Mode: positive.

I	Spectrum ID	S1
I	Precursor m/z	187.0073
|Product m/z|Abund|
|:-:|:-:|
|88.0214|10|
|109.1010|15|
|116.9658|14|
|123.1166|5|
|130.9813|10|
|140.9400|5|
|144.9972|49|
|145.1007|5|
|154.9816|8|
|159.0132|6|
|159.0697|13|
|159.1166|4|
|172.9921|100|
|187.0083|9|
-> Precursor loses C2H2O to 144.9972. No formula scored well. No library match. Retention 8.8 min.

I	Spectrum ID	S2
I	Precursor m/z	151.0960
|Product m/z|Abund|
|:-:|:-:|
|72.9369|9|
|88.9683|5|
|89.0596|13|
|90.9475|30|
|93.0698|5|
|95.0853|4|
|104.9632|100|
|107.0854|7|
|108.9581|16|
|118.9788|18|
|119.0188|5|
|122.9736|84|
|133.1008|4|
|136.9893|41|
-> Ion C6H15O4+, likely [M+H]+ of C6H14O4; structure open. Much of the strong signal is not assigned to this ion. Retention 8.8 min.

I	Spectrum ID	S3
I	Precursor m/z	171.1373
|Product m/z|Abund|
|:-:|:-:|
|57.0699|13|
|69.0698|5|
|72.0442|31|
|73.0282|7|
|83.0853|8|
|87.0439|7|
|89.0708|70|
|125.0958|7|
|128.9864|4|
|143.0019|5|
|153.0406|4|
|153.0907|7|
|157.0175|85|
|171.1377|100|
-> Ion C10H19O2+, likely [M+H]+ of C10H18O2; structure open. Retention 8.8 min.

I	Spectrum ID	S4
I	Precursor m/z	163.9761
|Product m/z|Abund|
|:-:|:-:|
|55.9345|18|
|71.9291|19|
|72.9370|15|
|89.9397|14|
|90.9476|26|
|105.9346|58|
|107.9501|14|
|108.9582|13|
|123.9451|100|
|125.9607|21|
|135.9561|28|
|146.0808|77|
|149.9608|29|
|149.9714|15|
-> Likely inorganic or metal-containing ion. Retention 8.8 min.

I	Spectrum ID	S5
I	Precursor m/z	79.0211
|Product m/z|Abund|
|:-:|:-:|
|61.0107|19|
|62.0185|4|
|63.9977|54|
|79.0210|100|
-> Best structure, with high confidence: Dimethyl sulfoxide, C[S+](C)[O-] (C2H6OS, [M+H]+). Retention 8.8 min.
Peaks:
- 61.0107 = C2H5S+ loss of H2O
- 79.0210 = C2H7OS+ (precursor)
Candidates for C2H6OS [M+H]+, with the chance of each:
- Dimethyl sulfoxide, C[S+](C)[O-], p=0.90
- other, p=0.10

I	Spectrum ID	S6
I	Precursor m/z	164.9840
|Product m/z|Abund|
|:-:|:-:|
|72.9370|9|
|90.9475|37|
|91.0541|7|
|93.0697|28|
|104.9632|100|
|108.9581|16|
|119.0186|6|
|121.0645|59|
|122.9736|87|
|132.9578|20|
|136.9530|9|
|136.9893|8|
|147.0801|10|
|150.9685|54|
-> Reads as iron adduct ion (FeC3H9O4+). Retention 8.8 min.

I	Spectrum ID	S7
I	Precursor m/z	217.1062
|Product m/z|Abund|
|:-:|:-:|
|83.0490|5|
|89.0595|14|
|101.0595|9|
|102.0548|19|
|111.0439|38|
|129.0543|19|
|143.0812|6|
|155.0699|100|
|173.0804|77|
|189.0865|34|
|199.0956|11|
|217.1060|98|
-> Tentatively Lactone G (AA-DEG), O=C1CCCCC(=O)OCCOCCO1 or a related isomer (C10H16O5, [M+H]+). Retention 8.8 min.
Peaks:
- 83.0490 = C5H7O+
- 89.0595 = C4H9O2+
- 101.0595 = C5H9O2+
- 111.0439 = C6H7O2+
- 129.0543 = C6H9O3+ loss of C4H8O2
- 155.0699 = C8H11O3+ loss of C2H6O2
- 173.0804 = C8H13O4+ loss of C2H4O
- 199.0956 = C10H15O4+ loss of H2O
- 217.1060 = C10H17O5+ (precursor)
Candidates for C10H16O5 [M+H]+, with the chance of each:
- Lactone G (AA-DEG), O=C1CCCCC(=O)OCCOCCO1, p=0.46
- other, p=0.54

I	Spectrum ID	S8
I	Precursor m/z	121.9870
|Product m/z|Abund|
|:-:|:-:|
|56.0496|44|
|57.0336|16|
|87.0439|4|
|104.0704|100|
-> No formula scored well. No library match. Retention 8.9 min.

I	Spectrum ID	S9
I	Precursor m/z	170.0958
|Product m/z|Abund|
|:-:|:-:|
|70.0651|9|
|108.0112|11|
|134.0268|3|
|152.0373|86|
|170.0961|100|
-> Reads as calcium adduct ion (CaC6H16N3+). Retention 8.9 min.

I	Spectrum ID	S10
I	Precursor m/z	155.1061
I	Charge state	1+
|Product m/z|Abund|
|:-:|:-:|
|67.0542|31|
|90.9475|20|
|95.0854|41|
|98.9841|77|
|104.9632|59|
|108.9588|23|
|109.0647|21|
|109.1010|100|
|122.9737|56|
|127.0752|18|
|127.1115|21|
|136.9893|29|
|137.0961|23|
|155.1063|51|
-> Ion C9H15O2+, likely [M+H]+ of C9H14O2; structure open. Retention 8.9 min.
Peaks:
- 67.0542 = C5H7+ loss of C4H8O2
- 95.0854 = C7H11+ loss of C2H4O2
- 109.0647 = C7H9O+ loss of C2H6O
- 109.1010 = C8H13+ loss of CH2O2
- 127.0752 = C7H11O2+ loss of C2H4
- 127.1115 = C8H15O+ loss of CO
- 137.0961 = C9H13O+ loss of H2O
- 155.1063 = C9H15O2+ (precursor)

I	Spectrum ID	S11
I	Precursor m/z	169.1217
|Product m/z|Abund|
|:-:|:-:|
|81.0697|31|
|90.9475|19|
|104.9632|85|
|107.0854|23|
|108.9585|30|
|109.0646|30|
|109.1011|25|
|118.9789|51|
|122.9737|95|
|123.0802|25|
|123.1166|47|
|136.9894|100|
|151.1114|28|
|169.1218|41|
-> Ion C10H17O2+, likely [M+H]+ of C10H16O2; structure open. Much of the strong signal is not assigned to this ion. Retention 8.9 min.

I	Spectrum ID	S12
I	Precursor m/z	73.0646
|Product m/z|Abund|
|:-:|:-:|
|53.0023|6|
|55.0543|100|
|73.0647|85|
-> Ion C4H9O+, likely [M+H]+ of C4H8O; structure open. Retention 9.0 min.
Peaks:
- 55.0543 = C4H7+ loss of H2O
- 73.0647 = C4H9O+ (precursor)
Candidates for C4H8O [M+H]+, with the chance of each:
- Butanone, CCC(C)=O, p=0.47
- 2-methylpropanal, CC(C)C=O, p=0.11
- other, p=0.42

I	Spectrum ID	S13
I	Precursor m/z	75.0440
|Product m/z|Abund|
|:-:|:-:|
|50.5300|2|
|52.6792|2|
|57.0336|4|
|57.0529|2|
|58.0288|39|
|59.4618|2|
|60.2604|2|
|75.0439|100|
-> Ion C3H7O2+, likely [M+H]+ of C3H6O2; structure open. Retention 9.0 min.

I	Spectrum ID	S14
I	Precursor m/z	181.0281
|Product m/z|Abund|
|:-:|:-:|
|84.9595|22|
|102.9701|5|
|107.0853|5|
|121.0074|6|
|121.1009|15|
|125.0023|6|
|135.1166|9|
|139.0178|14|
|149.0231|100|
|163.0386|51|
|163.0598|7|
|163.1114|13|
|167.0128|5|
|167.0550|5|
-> Precursor loses C2H2O to 139.0178. No formula scored well. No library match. Retention 9.0 min.

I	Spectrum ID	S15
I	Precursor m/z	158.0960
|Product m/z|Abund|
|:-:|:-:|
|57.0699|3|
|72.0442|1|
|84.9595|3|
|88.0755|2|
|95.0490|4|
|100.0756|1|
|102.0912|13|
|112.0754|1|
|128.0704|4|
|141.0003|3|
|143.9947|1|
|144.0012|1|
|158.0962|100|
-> By mass alone: 57.0699 C4H9+. No formula scored well. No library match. Retention 9.0 min.

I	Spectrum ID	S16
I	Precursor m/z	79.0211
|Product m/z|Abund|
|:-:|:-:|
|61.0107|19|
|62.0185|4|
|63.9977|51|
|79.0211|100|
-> Best structure, with high confidence: Dimethyl sulfoxide, C[S+](C)[O-] (C2H6OS, [M+H]+). Retention 9.0 min.
Peaks:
- 61.0107 = C2H5S+ loss of H2O
- 79.0211 = C2H7OS+ (precursor)
Candidates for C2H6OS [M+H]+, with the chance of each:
- Dimethyl sulfoxide, C[S+](C)[O-], p=0.90
- other, p=0.10

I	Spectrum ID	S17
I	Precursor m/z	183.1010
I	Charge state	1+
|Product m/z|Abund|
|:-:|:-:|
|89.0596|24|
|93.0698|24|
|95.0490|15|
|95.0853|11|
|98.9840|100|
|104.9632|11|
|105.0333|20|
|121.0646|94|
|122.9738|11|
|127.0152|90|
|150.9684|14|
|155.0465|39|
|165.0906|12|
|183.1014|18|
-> Ion C10H15O3+, likely [M+H]+ of C10H14O3; structure open. Retention 9.0 min.

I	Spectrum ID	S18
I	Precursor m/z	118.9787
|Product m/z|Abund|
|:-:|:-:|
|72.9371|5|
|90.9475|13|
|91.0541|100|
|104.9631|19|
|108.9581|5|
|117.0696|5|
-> Precursor loses C2H4 to 90.9475. No formula scored well. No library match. Retention 9.0 min.

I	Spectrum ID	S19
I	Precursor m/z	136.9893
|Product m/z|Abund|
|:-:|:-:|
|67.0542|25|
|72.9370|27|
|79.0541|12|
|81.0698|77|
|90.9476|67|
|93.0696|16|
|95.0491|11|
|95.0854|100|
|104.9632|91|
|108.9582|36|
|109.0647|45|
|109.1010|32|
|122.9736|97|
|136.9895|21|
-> Reads as iron adduct ion (FeC2H9O3+). Retention 9.0 min.

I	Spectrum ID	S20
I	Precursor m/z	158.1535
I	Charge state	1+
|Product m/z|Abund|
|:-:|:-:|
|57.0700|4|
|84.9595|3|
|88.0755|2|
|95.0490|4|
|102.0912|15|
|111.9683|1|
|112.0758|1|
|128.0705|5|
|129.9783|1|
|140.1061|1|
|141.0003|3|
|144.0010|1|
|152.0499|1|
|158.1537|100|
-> Ion C9H20NO+, likely [M+H]+ of C9H19NO; structure open. A better scan would help confirm this. Retention 9.0 min.
Peaks:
- 57.0700 = C4H9+
- 88.0755 = C4H10NO+ loss of C5H10
- 102.0912 = C5H12NO+ loss of C4H8
- 158.1537 = C9H20NO+ (precursor)

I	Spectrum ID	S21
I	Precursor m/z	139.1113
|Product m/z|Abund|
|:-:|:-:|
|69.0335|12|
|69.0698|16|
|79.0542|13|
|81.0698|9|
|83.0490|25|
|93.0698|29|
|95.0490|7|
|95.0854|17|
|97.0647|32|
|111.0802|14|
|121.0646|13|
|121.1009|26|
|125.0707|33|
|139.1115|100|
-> Ion formula C9H15O+; adduct and structure open. Retention 9.1 min.
Peaks:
- 69.0335 = C4H5O+ loss of C5H10
- 69.0698 = C5H9+ loss of C4H6O
- 79.0542 = C6H7+ loss of C3H8O
- 81.0698 = C6H9+ loss of C3H6O
- 83.0490 = C5H7O+ loss of C4H8
- 93.0698 = C7H9+ loss of C2H6O
- 95.0490 = C6H7O+ loss of C3H8
- 95.0854 = C7H11+ loss of C2H4O
- 97.0647 = C6H9O+ loss of C3H6
- 111.0802 = C7H11O+ loss of C2H4
- 121.1009 = C9H13+ loss of H2O
- 139.1115 = C9H15O+ (precursor)

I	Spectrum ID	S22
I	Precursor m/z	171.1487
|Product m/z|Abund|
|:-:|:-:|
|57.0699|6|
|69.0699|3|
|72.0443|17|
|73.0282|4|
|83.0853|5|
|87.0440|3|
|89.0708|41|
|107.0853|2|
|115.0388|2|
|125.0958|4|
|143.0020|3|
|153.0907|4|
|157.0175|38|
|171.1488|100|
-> Tentatively 3-Cyclohexyl-1,1-dimethylurea, CN(C)C(=O)NC1CCCCC1 or a related isomer (C9H18N2O, [M+H]+). Retention 9.1 min.
Peaks:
- 57.0699 = C4H9+
- 69.0699 = C5H9+
- 72.0443 = C3H6NO+ loss of C6H13N
- 83.0853 = C6H11+ loss of C3H8N2O
- 89.0708 = C3H9N2O+ loss of C6H10
- 107.0853 = C8H11+ loss of CH8N2O
- 125.0958 = C8H13O+ loss of CH6N2
- 171.1488 = C9H19N2O+ (precursor)
Candidates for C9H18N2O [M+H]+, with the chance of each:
- 3-Cyclohexyl-1,1-dimethylurea, CN(C)C(=O)NC1CCCCC1, p=0.29
- other, p=0.71

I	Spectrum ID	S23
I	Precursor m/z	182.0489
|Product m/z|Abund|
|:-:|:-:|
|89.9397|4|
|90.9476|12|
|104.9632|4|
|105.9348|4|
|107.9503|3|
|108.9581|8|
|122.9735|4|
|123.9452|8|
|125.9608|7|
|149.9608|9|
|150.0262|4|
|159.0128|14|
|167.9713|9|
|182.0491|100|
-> No formula scored well. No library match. Retention 9.1 min.

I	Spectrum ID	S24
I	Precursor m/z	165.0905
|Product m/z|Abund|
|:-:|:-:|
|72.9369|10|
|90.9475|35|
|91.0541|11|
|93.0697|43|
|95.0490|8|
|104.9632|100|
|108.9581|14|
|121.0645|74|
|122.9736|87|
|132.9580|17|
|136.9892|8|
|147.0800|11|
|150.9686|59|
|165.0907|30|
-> Best ion formula, uncertain: C10H13O2+. Much of the strong signal is not assigned to this ion. Retention 9.1 min.

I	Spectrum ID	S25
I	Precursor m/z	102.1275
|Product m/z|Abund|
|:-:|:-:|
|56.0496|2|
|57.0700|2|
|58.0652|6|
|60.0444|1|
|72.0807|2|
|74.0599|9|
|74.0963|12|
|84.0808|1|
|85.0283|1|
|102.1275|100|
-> Tentatively Triethylamine, CCN(CC)CC (C6H15N, [M+H]+). Retention 9.1 min.
Peaks:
- 57.0700 = C4H9+ loss of C2H7N
- 58.0652 = C3H8N+ loss of C3H8
- 72.0807 = C4H10N+ loss of C2H6
- 74.0963 = C4H12N+ loss of C2H4
- 102.1275 = C6H16N+ (precursor)
Candidates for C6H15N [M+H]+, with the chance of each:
- Triethylamine, CCN(CC)CC, p=0.56
- other, p=0.44

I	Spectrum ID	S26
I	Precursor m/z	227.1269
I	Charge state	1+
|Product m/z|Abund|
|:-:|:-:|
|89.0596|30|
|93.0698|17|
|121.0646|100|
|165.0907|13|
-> Ion C12H19O4+, likely [M+H]+ of C12H18O4; structure open. Retention 9.1 min.
Peaks:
- 89.0596 = C4H9O2+
- 93.0698 = C7H9+
- 121.0646 = C8H9O+
- 165.0907 = C10H13O2+ loss of C2H6O2
Candidates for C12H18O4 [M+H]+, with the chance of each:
- 2-[2-(2-phenoxyethoxy)ethoxy]ethanol, OCCOCCOCCOc1ccccc1, p=0.43
- other, p=0.57

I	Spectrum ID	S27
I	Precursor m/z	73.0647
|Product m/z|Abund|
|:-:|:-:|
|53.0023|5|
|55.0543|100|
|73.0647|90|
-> Ion C4H9O+, likely [M+H]+ of C4H8O; structure open. Retention 9.2 min.
Peaks:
- 55.0543 = C4H7+ loss of H2O
- 73.0647 = C4H9O+ (precursor)
Candidates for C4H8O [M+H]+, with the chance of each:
- Butanone, CCC(C)=O, p=0.47
- 2-methylpropanal, CC(C)C=O, p=0.11
- other, p=0.42

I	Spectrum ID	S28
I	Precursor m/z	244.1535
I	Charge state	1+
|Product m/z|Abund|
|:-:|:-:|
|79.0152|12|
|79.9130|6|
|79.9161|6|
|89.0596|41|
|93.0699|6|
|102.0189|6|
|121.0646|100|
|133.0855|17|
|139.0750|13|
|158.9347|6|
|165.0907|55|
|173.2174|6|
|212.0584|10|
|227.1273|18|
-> Tentatively 2-[2-(2-phenoxyethoxy)ethoxy]ethanol, OCCOCCOCCOc1ccccc1 (C12H18O4, [M+NH4]+). Retention 9.2 min.
Peaks:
- 89.0596 = C4H9O2+
- 93.0699 = C7H9+
- 121.0646 = C8H9O+
- 133.0855 = C6H13O3+
- 139.0750 = C8H11O2+
- 165.0907 = C10H13O2+ loss of C2H9NO2
- 227.1273 = C12H19O4+ loss of NH3
Candidates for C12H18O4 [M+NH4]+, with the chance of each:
- 2-[2-(2-phenoxyethoxy)ethoxy]ethanol, OCCOCCOCCOc1ccccc1, p=0.63
- other, p=0.37

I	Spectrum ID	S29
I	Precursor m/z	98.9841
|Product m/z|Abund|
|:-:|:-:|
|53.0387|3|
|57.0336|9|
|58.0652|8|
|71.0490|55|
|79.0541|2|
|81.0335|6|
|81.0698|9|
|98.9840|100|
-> No formula scored well. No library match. Retention 9.2 min.

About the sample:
Mass spectrometer: Q Exactive HF
Sample: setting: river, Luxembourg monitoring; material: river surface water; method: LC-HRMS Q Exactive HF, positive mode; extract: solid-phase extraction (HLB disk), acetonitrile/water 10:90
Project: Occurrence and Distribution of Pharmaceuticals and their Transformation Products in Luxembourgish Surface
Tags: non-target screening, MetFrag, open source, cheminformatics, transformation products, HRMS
